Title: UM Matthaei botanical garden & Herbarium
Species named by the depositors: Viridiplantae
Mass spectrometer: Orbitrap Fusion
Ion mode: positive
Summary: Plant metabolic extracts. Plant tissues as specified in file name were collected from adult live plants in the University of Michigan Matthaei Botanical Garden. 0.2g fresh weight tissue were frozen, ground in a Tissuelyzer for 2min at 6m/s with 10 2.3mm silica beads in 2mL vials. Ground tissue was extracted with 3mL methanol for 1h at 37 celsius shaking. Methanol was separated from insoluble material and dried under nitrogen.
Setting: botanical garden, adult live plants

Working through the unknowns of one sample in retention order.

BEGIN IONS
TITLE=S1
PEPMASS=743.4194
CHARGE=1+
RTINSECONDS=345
85.0290 100 C4H5O2+
129.0547 55 C6H9O3+
71.0498 52 C4H7O+
109.1015 27 C8H13+
271.2418 25 C20H31+
121.1013 19 C9H13+
147.0652 17 C6H11O4+
95.0860 17 C7H11+
149.1325 16 C11H17+
81.0705 16 C6H9+
417.3000 15 C26H41O4+
111.0444 15 C6H7O2+
159.1168 15 C12H15+
119.0858 15 C9H11+
201.1638 14 C15H21+
161.1325 13 C12H17+
135.1169 13 C10H15+
83.0496 12 C5H7O+
107.0858 12 C8H11+
399.2895 12 C26H39O3+
215.1794 11 C16H23+
173.1325 11 C13H17+
269.2257 11 C20H29+
123.1170 10 C9H15+
147.1169 10 C11H15+
163.1481 10 C12H19+
187.1477 10 C14H19+
175.1481 10 C13H19+
93.0703 10 C7H9+
145.1012 9 C11H13+
239.0914 9 C12H15O5+
381.2792 9 C26H37O2+
189.1637 8 C14H21+
213.1633 7 C16H21+
133.1012 7 C10H13+
57.0343 7 C3H5O+
END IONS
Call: Likely formula C38H62O14 ([M+H]+, ion C38H63O14+). Likely class: Prenol lipids.

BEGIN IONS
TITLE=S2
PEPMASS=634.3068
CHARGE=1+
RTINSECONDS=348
293.1747 100 C17H25O4+
333.2061 62 C20H29O4+
263.1280 32 C15H19O4+
191.1431 24 C13H19O+
223.0966 17 C12H15O4+
209.0810 13 C11H13O4+
251.1282 11 C14H19O4+
231.1744 11 C16H23O+
279.1591 9 C16H23O4+
335.2215 8 C20H31O4+
161.0961 8 C11H13O+
127.0392 7 C6H7O3+
177.1274 6 C12H17O+
265.1436 6 C15H21O4+
103.0394 5 C4H7O3+
END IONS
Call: Likely formula C29H44O14 ([M+NH4]+, ion C29H48NO14+).

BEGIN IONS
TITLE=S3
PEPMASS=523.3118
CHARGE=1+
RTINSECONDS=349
239.2370 100 C16H31O+
127.0391 30 C6H7O3+
83.0861 28 C6H11+
109.1016 26 C8H13+
95.0861 26 C7H11+
81.0705 22 C6H9+
123.1171 21 C9H15+
97.1018 19 C7H13+
105.0186 18 C3H5O4+
137.1328 16 C10H17+
125.1328 13 C9H17+
85.0291 13 C4H5O2+
111.1172 13 C8H15+
221.2265 13 C16H29+
71.0499 11 C4H7O+
85.0654 11 C5H9O+
257.2476 11 C16H33O2+
69.0705 11 C5H9+
145.0498 9 C6H9O4+
109.0285 9 C6H5O2+
151.1490 7 C11H19+
231.0508 7 C9H11O7+
97.0292 6 C5H5O2+
165.1646 6 C12H21+
479.2270 6
139.1488 5 C10H19+
67.0552 5 C5H7+
57.0709 5 C4H9+
END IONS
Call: Likely formula C25H46O11 ([M+H]+, ion C25H47O11+).

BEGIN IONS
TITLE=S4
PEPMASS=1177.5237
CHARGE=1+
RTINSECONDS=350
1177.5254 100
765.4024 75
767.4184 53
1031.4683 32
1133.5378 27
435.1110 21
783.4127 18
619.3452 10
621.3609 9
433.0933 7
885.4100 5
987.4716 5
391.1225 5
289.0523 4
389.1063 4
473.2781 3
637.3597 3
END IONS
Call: Losses from the precursor: CO2 to 1133.5378, C6H10O4 to 1031.4683.

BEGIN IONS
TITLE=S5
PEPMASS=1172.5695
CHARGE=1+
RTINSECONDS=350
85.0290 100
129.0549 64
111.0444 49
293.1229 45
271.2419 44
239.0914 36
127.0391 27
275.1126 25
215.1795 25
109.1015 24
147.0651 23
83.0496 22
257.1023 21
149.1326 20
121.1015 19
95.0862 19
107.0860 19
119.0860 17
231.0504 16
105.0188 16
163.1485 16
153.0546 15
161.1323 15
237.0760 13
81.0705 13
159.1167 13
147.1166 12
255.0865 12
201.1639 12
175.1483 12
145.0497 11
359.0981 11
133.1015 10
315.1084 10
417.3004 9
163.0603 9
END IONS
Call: Fragments with one fitting formula: 163.1485 C12H19+, 163.0603 C6H11O5+, 161.1323 C12H17+, 159.1167 C12H15+, 153.0546 C8H9O3+, 149.1326 C11H17+, 147.1166 C11H15+, 145.0497 C6H9O4+, 133.1015 C10H13+, 129.0549 C6H9O3+, 127.0391 C6H7O3+, 121.1015 C9H13+, 119.0860 C9H11+, 111.0444 C6H7O2+, 109.1015 C8H13+, 107.0860 C8H11+, 105.0188 C3H5O4+, 95.0862 C7H11+, 85.0290 C4H5O2+, 83.0496 C5H7O+.

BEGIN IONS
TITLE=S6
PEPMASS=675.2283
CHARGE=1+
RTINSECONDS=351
315.0975 100 C16H15N2O5+
361.1393 55 C18H21N2O6+
329.1134 43 C17H17N2O5+
301.1186 27 C16H17N2O4+
643.2032 25 C33H31N4O10+
271.1074 22 C15H15N2O3+
625.1949 16 C33H29N4O9+
297.0870 13 C16H13N2O4+
607.1849 10 C33H27N4O8+
285.1232 9 C16H17N2O3+
492.1391 9
474.1319 7
581.2042 6
341.1127 6 C18H17N2O5+
315.1341 5 C17H19N2O4+
343.1283 5 C18H19N2O5+
597.1948 5
579.1873 5
347.1251 5 C17H19N2O6+
283.1071 4 C16H15N2O3+
89.0604 4 C4H9O2+
323.1029 4 C18H15N2O4+
END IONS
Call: Likely formula C34H34N4O11 ([M+H]+, ion C34H35N4O11+).

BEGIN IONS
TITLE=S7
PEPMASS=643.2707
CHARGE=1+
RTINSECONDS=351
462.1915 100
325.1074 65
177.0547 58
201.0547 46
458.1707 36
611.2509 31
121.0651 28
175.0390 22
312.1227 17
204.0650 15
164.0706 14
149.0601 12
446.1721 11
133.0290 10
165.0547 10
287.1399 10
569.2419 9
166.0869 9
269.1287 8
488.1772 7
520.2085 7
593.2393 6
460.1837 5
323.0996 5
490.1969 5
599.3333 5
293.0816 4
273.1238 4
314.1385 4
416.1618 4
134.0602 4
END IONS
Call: Fragments with one fitting formula: 166.0869 C9H12NO2+, 121.0651 C8H9O+.

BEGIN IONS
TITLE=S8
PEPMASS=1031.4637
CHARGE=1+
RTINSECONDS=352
765.4027 100 C38H62NaO14+
1031.4666 98 precursor
767.4183 76 C38H64NaO14+
885.4087 28 C41H66NaO19+
987.4767 21 C46H76NaO21+
289.0527 18 C9H14NaO9+
619.3448 16 C32H52NaO10+
783.4131 14 C38H64NaO15+
621.3608 13 C32H54NaO10+
287.0376 7 C9H12NaO9+
841.4189 5 C40H66NaO17+
739.3496 4
END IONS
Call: Likely Nicotianoside IV, C=CC(C)(CCC=C(C)CCC=C(C)CCC=C(C)COC1OC(CO)C(OC2OC(C)C(O)C(O)C2O)C(O)C1O)OC1OC(COC(=O)CC(=O)O)C(OC2OC(C)C(O)C(O)C2O)C(O)C1O or a close isomer (C47H76O23, [M+Na]+).
Candidates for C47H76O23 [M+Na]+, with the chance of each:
30% C=CC(C)(CCC=C(C)CCC=C(C)CCC=C(C)COC1OC(COC(=O)CC(=O)O)C(OC2OC(C)C(O)C(O)C2O)C(O)C1O)OC1OC(CO)C(OC2OC(C)C(O)C(O)C2O)C(O)C1O
21% Nicotianoside IV, C=CC(C)(CCC=C(C)CCC=C(C)CCC=C(C)COC1OC(CO)C(OC2OC(C)C(O)C(O)C2O)C(O)C1O)OC1OC(COC(=O)CC(=O)O)C(OC2OC(C)C(O)C(O)C2O)C(O)C1O
49% other

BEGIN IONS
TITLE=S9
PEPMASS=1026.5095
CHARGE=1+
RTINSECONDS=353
85.0290 100 C4H5O2+
129.0548 68 C6H9O3+
271.2419 42 C20H31+
71.0498 39 C4H7O+
111.0444 30 C6H7O2+
147.0652 28 C6H11O4+
109.1015 27 C8H13+
239.0912 24 C12H15O5+
215.1796 24 C16H23+
293.1230 24 C12H21O8+
95.0860 23 C7H11+
121.1014 22 C9H13+
127.0391 21 C6H7O3+
81.0705 20 C6H9+
149.1326 20 C11H17+
107.0859 19 C8H11+
161.1325 18 C12H17+
119.0857 18 C9H11+
163.1481 17 C12H19+
83.0497 15 C5H7O+
147.1169 15 C11H15+
135.1170 15 C10H15+
275.1123 15 C12H19O7+
175.1480 14 C13H19+
159.1169 13 C12H15+
201.1639 13 C15H21+
257.1017 12 C12H17O6+
105.0186 12 C3H5O4+
123.1170 12 C9H15+
145.0495 11 C6H9O4+
105.0703 11 C8H9+
177.1638 11 C13H21+
133.1013 10 C10H13+
153.0547 10 C8H9O3+
189.1636 10 C14H21+
93.0703 10 C7H9+
END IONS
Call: Tentatively C=CC(C)(CCC=C(C)CCC=C(C)CCC=C(C)COC1OC(COC(=O)CC(=O)O)C(OC2OC(C)C(O)C(O)C2O)C(O)C1O)OC1OC(CO)C(OC2OC(C)C(O)C(O)C2O)C(O)C1O or a related isomer (C47H76O23, [M+NH4]+). Likely class: Prenol lipids.
Candidates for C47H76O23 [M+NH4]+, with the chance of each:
40% C=CC(C)(CCC=C(C)CCC=C(C)CCC=C(C)COC1OC(COC(=O)CC(=O)O)C(OC2OC(C)C(O)C(O)C2O)C(O)C1O)OC1OC(CO)C(OC2OC(C)C(O)C(O)C2O)C(O)C1O
14% Nicotianoside IV, C=CC(C)(CCC=C(C)CCC=C(C)CCC=C(C)COC1OC(CO)C(OC2OC(C)C(O)C(O)C2O)C(O)C1O)OC1OC(COC(=O)CC(=O)O)C(OC2OC(C)C(O)C(O)C2O)C(O)C1O
46% other

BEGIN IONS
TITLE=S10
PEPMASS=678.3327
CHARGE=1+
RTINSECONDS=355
337.2009 100 C19H29O5+
307.1540 58 C17H23O5+
267.1227 31 C14H19O5+
103.0394 11 C4H7O3+
377.2325 11 C22H33O5+
253.1069 8 C13H17O5+
323.1852 6 C18H27O5+
309.1693 6 C17H25O5+
325.1652 4 C17H25O6+
END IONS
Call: Best ion formula, uncertain: C31H52NO15+.

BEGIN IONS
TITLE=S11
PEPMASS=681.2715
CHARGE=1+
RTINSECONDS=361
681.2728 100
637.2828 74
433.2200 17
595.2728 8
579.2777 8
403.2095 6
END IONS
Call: Losses from the precursor: CO2 to 637.2828, C3H2O3 to 595.2728.

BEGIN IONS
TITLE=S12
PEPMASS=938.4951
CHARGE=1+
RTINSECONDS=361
85.0290 100 C4H5O2+
129.0547 48 C6H9O3+
71.0499 41 C4H7O+
109.1016 25 C8H13+
271.2418 22 C20H31+
95.0860 21 C7H11+
215.1793 19 C16H23+
121.1014 18 C9H13+
135.1170 17 C10H15+
147.0648 16 C6H11O4+
161.1323 16 C12H17+
107.0862 14 C8H11+
175.1481 14 C13H19+
81.0704 13 C6H9+
239.0908 13 C12H15O5+
275.1142 13
159.1173 12 C12H15+
123.1166 12 C9H15+
83.0497 12 C5H7O+
147.1170 12 C11H15+
111.0443 12 C6H7O2+
119.0861 11 C9H11+
127.0395 11 C6H7O3+
149.1324 10 C11H17+
177.1636 10 C13H21+
163.1484 9 C12H19+
649.6423 8
129.0467 8
105.0703 8 C8H9+
201.1632 8 C15H21+
145.1014 8 C11H13+
854.8253 8
342.2353 8
133.1017 7 C10H13+
181.9314 7
99.0441 7 C5H7O2+
END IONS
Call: Best ion formula, uncertain: C44H76NO20+.

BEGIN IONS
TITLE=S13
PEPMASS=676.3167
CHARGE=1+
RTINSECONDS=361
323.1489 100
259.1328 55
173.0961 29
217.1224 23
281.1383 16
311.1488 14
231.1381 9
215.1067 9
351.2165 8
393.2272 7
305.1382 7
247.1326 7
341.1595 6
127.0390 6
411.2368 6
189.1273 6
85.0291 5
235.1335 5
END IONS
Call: Candidate ion formulas, none certain: C31H50NO15+, score 0.62. Top candidate: [M+NH4]+ of C31H46O15. Assuming C31H50NO15+: fragments: 393.2272 C22H33O6+, 351.2165 C20H31O5+, 341.1595 C17H25O7+, 323.1489 C17H23O6+, 311.1488 C16H23O6+, 305.1382 C17H21O5+, 281.1383 C15H21O5+, 259.1328 C16H19O3+, 247.1326 C15H19O3+, 235.1335 C14H19O3+, 231.1381 C15H19O2+, 217.1224 C14H17O2+, 215.1067 C14H15O2+, 189.1273 C13H17O+, 173.0961 C12H13O+, 127.0390 C6H7O3+, 85.0291 C4H5O2+.

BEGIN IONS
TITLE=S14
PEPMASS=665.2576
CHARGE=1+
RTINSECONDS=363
511.1717 100 C27H26N3NaO6+•
543.1979 84
665.2586 77 precursor
467.1823 53
544.2056 44 C28H31N3NaO7+
589.2418 25 C33H34N4NaO5+
633.2330 24 C34H34N4NaO7+
512.1797 16 C27H27N3NaO6+
499.2085 12
426.1793 8 C24H25N3NaO3+
470.1685 5 C25H25N3NaO5+
436.1649 5
484.1858 5
621.2677 5 C34H38N4NaO6+
468.1917 5 C28H26N3O4+
437.1706 5 C24H25N2O6+
314.1031 4 C17H16NO5+
358.0927 4 C18H16NO7+
END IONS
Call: Best ion formula, uncertain: C35H38N4NaO8+. This ion alone may not settle the call.

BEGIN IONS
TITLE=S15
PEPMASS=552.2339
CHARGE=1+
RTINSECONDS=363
520.2079 100 C28H30N3O7+
367.1288 52 C20H19N2O5+
355.1287 21 C19H19N2O5+
488.1819 14 C27H26N3O6+
339.1338 13 C19H19N2O4+
492.2130 11 C27H30N3O6+
354.1211 7
552.2346 6 precursor
166.0863 6 C9H12NO2+
335.1027 4 C19H15N2O4+
END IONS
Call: Likely formula C29H33N3O8 ([M+H]+, ion C29H34N3O8+). Likely class: Tetrapyrroles and derivatives.
